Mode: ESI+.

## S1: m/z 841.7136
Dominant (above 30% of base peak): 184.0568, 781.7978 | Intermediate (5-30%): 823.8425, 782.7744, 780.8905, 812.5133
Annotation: Best ion formula, uncertain: C49H98N2O6P+. A better scan would help confirm this. Much of the strong signal is not assigned to this ion. Observed at 1453 s.

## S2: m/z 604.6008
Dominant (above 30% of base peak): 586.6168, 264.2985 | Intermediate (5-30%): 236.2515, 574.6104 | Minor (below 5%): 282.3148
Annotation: Ion formula C40H78NO2+; adduct and structure open. A better scan would help confirm this. Much of the strong signal is not assigned to this ion. Observed at 1473 s.

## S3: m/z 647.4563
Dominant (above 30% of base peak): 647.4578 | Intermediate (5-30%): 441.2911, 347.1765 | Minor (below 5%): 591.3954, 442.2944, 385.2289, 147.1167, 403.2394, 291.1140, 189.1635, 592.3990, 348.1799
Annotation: Neutral losses: C4H8 to 591.3954. Low-mass fragments fit 147.1167 C11H15+. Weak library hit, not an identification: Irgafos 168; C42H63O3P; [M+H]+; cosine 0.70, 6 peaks. Observed at 1483 s.

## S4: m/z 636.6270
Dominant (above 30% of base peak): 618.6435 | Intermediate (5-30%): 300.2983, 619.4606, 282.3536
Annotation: Ion formula C41H82NO3+; adduct and structure open. A better scan would help confirm this. Much of the strong signal is not assigned to this ion. Observed at 1499 s.

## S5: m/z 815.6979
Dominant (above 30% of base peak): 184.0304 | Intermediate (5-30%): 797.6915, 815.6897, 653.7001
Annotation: Likely formula C47H95N2O6P ([M+H]+, ion C47H96N2O6P+). A better scan would help confirm this. Confidence 0.92. Observed at 1484 s.

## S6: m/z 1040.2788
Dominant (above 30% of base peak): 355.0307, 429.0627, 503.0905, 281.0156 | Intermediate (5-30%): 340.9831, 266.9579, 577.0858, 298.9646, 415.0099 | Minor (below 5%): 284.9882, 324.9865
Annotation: Likely siloxane background ion. A better scan would help confirm this. Confidence 0.93. Observed at 1497 s.

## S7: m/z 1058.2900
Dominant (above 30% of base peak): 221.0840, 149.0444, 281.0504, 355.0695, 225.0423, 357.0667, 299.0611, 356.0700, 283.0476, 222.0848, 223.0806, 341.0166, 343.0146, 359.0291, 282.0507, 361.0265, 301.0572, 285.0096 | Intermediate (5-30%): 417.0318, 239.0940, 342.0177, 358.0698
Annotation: Low-mass fragments fit 149.0444 C5H9O5+. Observed at 1507 s.

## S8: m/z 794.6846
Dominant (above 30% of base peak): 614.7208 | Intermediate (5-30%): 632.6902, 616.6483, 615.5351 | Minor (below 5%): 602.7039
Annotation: Ion formula C48H92NO7+; adduct and structure open. A better scan would help confirm this. Much of the strong signal is not assigned to this ion. Observed at 1466 s.

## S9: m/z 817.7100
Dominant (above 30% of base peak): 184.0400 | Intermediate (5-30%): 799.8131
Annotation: A weak lead: SM 42:0;O2, C47H97N2O6P, [M+H]+. Another ion of the same compound would help confirm this. Confidence 0.55. Observed at 1474 s.

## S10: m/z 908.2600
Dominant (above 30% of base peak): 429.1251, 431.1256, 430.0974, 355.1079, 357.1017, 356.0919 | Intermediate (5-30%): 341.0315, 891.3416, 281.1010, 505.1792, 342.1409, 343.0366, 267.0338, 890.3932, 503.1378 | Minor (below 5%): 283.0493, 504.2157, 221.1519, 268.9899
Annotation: Likely siloxane background ion. A better scan would help confirm this. Confidence 0.93. Observed at 1457 s.

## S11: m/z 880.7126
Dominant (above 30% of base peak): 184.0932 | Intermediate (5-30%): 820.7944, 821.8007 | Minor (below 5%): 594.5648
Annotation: Best ion formula, uncertain: C52H99NO7P+. A better scan would help confirm this. Observed at 1493 s.

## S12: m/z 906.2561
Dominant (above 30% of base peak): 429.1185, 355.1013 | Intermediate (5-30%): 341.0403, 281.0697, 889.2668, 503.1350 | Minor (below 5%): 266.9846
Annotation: Likely siloxane background ion. A better scan would help confirm this. Confidence 0.93. Observed at 1457 s.

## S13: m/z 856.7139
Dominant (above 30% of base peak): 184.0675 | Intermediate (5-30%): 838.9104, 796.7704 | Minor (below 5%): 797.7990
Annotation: Best ion formula, uncertain: C50H99NO7P+. A better scan would help confirm this. Much of the strong signal is not assigned to this ion. Observed at 1503 s.

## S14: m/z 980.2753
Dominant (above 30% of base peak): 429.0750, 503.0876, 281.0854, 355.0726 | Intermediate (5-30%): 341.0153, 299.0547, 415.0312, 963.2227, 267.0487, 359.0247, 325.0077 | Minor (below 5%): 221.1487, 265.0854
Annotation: Likely formula C45H51NO22 ([M+Na]+, ion C45H51NNaO22+). A better scan would help confirm this. Confidence 0.90. Observed at 1479 s.
Assigned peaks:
- 265.0854 C17H13O3+
- 267.0487 C12H11O7+
- 281.0854 C10H17O9+
- 299.0547 C16H11O6+
- 359.0247 C13H11O12+

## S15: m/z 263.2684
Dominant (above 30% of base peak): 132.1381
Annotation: Best ion formula, uncertain: C14H35N2O2+. Confidence 0.74. Observed at 1501 s.
Assigned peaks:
- 132.1381 C7H18NO+

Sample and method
Organism: Homo sapiens
Instrument: LTQ Velos ETD
Clinical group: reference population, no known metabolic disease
Method: LC-MS/MS lipidomics positive mode
Material: blood plasma
Dataset: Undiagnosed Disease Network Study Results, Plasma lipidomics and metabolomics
